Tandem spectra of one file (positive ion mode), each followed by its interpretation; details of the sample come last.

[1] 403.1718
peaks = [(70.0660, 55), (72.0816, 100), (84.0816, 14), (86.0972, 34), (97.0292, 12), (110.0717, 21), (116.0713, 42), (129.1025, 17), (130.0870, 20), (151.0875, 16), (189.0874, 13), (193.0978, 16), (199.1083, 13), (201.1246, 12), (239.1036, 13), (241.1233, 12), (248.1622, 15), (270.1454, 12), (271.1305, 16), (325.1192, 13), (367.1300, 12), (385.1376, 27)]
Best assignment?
Mass differences fit C5H8O4 to 271.1305. Fragments with one fitting formula: 151.0875 C8H11N2O+, 130.0870 C6H12NO2+, 129.1025 C6H13N2O+, 116.0713 C5H10NO2+, 110.0717 C5H8N3+, 97.0292 C5H5O2+, 86.0972 C5H12N+, 84.0816 C5H10N+, 72.0816 C4H10N+, 70.0660 C4H8N+. Candidate ion formulas, none certain: C18H23N6O5+ (90% of fragment height). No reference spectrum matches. tR 376 s.

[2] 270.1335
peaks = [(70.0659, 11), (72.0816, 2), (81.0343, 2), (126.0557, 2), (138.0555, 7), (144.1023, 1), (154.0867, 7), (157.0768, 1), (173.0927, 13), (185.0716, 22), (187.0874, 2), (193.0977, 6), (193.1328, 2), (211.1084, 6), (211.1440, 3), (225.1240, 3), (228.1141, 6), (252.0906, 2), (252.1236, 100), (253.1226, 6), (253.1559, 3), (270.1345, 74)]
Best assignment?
Ion formula probably C13H20NO5+. tR 376 s.
Peaks:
- m/z 270.1345 C13H20NO5+ precursor
- m/z 252.1236 C13H18NO4+ loss of H2O
- m/z 154.0867 C8H12NO2+
- m/z 138.0555 C7H8NO2+
- m/z 70.0659 C4H8N+

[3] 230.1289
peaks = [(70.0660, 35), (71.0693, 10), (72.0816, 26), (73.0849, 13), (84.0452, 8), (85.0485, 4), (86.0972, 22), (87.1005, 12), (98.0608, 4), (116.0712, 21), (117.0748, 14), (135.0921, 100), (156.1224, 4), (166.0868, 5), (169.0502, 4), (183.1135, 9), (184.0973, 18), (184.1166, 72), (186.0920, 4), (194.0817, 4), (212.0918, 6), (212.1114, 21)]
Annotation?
Fragments with one fitting formula: 135.0921 C8H11N2+, 86.0972 C5H12N+, 84.0452 C4H6NO+, 72.0816 C4H10N+, 70.0660 C4H8N+. No confident formula. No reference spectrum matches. tR 376 s.

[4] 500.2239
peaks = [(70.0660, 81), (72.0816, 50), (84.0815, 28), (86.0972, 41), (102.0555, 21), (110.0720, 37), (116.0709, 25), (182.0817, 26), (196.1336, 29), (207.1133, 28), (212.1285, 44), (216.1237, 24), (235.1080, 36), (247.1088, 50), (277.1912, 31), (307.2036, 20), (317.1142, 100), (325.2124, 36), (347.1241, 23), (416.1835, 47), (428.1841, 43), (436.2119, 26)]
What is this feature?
Fragments with one fitting formula: 116.0709 C5H10NO2+, 110.0720 C5H8N3+, 102.0555 C4H8NO2+, 86.0972 C5H12N+, 84.0815 C5H10N+, 72.0816 C4H10N+, 70.0660 C4H8N+. No confident formula. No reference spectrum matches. tR 376 s.

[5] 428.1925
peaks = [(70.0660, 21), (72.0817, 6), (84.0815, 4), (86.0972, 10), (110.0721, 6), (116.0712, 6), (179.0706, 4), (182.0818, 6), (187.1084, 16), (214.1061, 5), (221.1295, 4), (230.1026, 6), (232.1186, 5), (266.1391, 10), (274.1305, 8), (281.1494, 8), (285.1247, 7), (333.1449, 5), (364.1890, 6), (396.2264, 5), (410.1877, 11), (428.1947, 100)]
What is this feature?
Fragments with one fitting formula: 116.0712 C5H10NO2+, 110.0721 C5H8N3+, 86.0972 C5H12N+, 84.0815 C5H10N+, 70.0660 C4H8N+. No confident formula. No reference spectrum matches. tR 376 s.

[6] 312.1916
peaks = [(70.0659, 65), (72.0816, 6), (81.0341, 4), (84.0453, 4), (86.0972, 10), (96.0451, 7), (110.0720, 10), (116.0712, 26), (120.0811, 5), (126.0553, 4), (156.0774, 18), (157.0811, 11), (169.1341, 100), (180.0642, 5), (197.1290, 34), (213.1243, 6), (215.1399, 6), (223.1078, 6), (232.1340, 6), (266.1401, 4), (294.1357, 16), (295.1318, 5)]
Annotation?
[M+H]+ of C15H25N3O4; a weak lead is Val-pro-pro, CC(C)C(N)C(=O)N1CCCC1C(=O)N1CCCC1C(=O)O or something close to it. tR 377 s.
Structure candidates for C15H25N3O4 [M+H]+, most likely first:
- Val-pro-pro, CC(C)C(N)C(=O)N1CCCC1C(=O)N1CCCC1C(=O)O: 7%
- Pro-Val-Pro, CC(C)C(NC(=O)C1CCCN1)C(=O)N1CCCC1C(=O)O: 5%
- something else: 88%
Peaks:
- m/z 266.1401 C14H20NO4+ loss of CH6N2
- m/z 232.1340 C14H18NO2+ loss of CH8N2O2
- m/z 223.1078 C11H15N2O3+ loss of C4H11NO
- m/z 215.1399 C10H19N2O3+ loss of C5H7NO
- m/z 213.1243 C10H17N2O3+ loss of C5H9NO
- m/z 197.1290 C10H17N2O2+
- m/z 169.1341 C9H17N2O+
- m/z 156.0774 C6H10N3O2+
- m/z 126.0553 C6H8NO2+
- m/z 120.0811 C8H10N+
- m/z 116.0712 C5H10NO2+
- m/z 110.0720 C5H8N3+
- m/z 96.0451 C5H6NO+
- m/z 86.0972 C5H12N+
- m/z 84.0453 C4H6NO+
- m/z 81.0341 C5H5O+
- m/z 72.0816 C4H10N+
- m/z 70.0659 C4H8N+

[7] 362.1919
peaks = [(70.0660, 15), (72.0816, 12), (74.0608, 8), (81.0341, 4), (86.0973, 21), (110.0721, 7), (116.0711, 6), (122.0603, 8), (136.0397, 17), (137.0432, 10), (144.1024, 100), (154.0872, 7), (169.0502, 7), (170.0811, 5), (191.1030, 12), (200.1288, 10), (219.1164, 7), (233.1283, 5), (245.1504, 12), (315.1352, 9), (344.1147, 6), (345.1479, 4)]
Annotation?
Ion C15H28N3O7+, likely [M+H]+ of C15H27N3O7; structure open. tR 377 s.
Peaks:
- m/z 245.1504 C11H21N2O4+
- m/z 200.1288 C10H18NO3+
- m/z 191.1030 C7H15N2O4+
- m/z 170.0811 C8H12NO3+
- m/z 169.0502 C8H9O4+
- m/z 154.0872 C8H12NO2+
- m/z 144.1024 C7H14NO2+
- m/z 136.0397 C7H6NO2+
- m/z 122.0603 C7H8NO+
- m/z 116.0711 C5H10NO2+
- m/z 110.0721 C5H8N3+
- m/z 86.0973 C5H12N+
- m/z 81.0341 C5H5O+
- m/z 74.0608 C3H8NO+
- m/z 72.0816 C4H10N+
- m/z 70.0660 C4H8N+

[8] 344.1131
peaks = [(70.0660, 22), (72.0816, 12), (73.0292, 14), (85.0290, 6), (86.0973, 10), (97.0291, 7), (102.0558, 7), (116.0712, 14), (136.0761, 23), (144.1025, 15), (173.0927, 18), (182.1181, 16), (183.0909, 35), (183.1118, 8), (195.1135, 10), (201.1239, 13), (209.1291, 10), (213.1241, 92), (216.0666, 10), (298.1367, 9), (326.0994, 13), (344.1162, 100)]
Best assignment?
Ion formula probably C18H18NO6+. This ion alone may not settle the call. tR 377 s.

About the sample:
Source given for the study: cereal vinegar sediment (food)
MS platform: Q Exactive HF-X
Method: positive mode, HSS T3, Q Exactive HF-X
Material: cereal vinegar sediment
Extract: 80% methanol
Study: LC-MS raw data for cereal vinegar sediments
